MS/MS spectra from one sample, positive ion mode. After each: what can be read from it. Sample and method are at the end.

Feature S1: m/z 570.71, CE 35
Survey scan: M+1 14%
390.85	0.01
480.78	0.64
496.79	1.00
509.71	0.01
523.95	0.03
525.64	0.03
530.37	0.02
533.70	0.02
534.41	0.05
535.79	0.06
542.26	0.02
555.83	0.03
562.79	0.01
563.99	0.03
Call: Likely inorganic or metal-containing ion. RT = 106.6 min

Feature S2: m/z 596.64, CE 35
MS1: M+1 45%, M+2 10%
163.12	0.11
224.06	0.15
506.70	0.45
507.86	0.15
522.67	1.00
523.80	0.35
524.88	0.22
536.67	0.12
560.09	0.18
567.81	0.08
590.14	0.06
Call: Likely inorganic or metal-containing ion. RT = 106.6 min

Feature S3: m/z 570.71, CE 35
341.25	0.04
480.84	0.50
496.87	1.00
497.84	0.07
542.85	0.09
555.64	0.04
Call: Likely inorganic or metal-containing ion. RT = 106.7 min

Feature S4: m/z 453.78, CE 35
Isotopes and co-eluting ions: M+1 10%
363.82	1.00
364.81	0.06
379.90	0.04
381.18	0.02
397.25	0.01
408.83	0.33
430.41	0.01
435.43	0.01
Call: Likely inorganic or metal-containing ion. RT = 106.7 min

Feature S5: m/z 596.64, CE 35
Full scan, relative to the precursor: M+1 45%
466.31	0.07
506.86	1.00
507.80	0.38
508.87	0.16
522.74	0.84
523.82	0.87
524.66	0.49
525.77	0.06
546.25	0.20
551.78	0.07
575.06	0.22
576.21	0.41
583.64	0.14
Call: Likely inorganic or metal-containing ion. RT = 106.7 min

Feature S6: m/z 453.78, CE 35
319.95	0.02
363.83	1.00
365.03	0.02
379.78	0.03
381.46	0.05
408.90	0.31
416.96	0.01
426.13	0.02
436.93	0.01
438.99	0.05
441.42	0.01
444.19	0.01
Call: Likely inorganic or metal-containing ion. A better scan would help confirm this. RT = 106.7 min

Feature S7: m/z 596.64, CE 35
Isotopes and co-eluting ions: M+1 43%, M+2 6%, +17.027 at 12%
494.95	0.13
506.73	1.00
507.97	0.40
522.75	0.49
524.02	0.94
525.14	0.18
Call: Likely inorganic or metal-containing ion. RT = 106.8 min

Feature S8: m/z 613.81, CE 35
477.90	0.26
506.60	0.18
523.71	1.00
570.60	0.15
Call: Likely inorganic or metal-containing ion. RT = 106.8 min

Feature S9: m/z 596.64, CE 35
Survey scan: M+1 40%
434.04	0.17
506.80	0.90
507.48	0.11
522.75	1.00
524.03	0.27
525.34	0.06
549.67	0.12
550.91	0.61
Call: Likely inorganic or metal-containing ion. RT = 106.8 min

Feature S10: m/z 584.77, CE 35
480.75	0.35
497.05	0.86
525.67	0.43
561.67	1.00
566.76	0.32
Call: Likely inorganic or metal-containing ion. RT = 106.9 min

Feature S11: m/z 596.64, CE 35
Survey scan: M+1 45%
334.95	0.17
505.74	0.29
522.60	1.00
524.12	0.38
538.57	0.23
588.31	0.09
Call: Likely inorganic or metal-containing ion. RT = 106.9 min

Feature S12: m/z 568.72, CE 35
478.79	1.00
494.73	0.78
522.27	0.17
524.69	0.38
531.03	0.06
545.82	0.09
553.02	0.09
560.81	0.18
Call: Likely inorganic or metal-containing ion. RT = 106.9 min

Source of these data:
Listed for the study as a whole: food metagenome, blank sample
Acquired on: LTQ-FT (Thermo Fisher Scientific)
Sample: food: Lactic acid bacteria beverages; organism: food metagenome
Dataset: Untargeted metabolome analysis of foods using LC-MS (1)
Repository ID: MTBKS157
